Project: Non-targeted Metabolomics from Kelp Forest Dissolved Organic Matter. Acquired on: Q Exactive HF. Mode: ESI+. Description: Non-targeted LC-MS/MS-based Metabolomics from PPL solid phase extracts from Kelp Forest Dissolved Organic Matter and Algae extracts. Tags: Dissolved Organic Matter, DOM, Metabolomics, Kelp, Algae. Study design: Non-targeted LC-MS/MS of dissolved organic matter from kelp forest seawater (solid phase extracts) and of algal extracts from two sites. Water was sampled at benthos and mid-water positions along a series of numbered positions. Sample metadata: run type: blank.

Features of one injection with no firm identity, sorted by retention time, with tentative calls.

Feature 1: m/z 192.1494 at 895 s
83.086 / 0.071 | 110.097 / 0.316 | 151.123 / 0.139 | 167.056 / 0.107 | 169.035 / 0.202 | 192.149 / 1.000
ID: Best ion formula, uncertain: C11H18N3+. (p = 0.57).
Possible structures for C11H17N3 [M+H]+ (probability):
- 2-cyclohexyl-4,6-dimethyl-1,3,5-triazine, Cc1nc(C)nc(C2CCCCC2)n1: 0.14
- something else: 0.86
Peak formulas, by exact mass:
- 83.086 C6H11+
- 110.097 C7H12N+ (loss of C4H6N2)
- 151.123 C9H15N2+ (loss of C2H3N)
- 192.149 precursor

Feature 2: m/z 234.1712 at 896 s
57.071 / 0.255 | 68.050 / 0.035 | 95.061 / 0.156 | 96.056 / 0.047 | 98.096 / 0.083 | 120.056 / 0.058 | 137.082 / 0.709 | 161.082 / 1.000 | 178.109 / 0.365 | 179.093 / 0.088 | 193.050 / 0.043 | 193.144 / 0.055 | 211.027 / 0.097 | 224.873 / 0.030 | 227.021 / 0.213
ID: C12H20N5+; most likely C12H19N5 as [M+H]+. No structure assigned. (p = 0.75).
Peak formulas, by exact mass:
- 57.071 C4H9+
- 95.061 C5H7N2+
- 96.056 C4H6N3+
- 98.096 C6H12N+
- 120.056 C6H6N3+
- 137.082 C6H9N4+ (loss of C6H11N)
- 161.082 C8H9N4+ (loss of C4H11N)
- 178.109 C8H12N5+ (loss of C4H8)
- 193.144 C10H17N4+ (loss of C2H3N)

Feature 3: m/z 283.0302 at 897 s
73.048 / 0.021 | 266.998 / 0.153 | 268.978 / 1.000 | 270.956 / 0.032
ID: Likely inorganic or metal-containing ion. (p = 0.80)

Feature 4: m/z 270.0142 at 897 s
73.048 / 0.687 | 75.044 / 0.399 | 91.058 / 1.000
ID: Likely siloxane background ion. A better scan would help confirm this. (p = 0.93)

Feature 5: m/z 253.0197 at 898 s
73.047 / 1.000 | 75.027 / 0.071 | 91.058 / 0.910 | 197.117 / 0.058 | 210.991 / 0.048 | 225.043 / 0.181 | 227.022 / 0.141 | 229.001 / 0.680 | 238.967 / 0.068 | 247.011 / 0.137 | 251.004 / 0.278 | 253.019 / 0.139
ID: Reads as iron adduct ion (FeC7H17O4S+). (p = 0.92)

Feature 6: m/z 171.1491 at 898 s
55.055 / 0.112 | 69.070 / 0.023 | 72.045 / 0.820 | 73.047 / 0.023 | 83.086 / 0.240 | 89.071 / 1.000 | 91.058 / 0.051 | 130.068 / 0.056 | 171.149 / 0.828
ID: C9H19N2O+; most likely C9H18N2O as [M+H]+. No structure assigned. (p = 0.90).
Possible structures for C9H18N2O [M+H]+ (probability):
- 3-Cyclohexyl-1,1-dimethylurea, CN(C)C(=O)NC1CCCCC1: 0.15
- something else: 0.85
Peak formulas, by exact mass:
- 55.055 C4H7+
- 72.045 C3H6NO+ (loss of C6H13N)
- 83.086 C6H11+ (loss of C3H8N2O)
- 89.071 C3H9N2O+ (loss of C6H10)
- 171.149 precursor

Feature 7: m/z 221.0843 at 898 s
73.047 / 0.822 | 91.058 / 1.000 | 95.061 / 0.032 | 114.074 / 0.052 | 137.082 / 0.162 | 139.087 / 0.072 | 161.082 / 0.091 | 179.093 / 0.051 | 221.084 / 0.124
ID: Likely metal adduct ion. (p = 0.97)

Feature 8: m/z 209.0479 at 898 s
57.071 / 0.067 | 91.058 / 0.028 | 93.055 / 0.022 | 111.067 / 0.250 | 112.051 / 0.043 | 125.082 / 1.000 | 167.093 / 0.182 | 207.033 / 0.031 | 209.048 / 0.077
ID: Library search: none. No formula scored well.
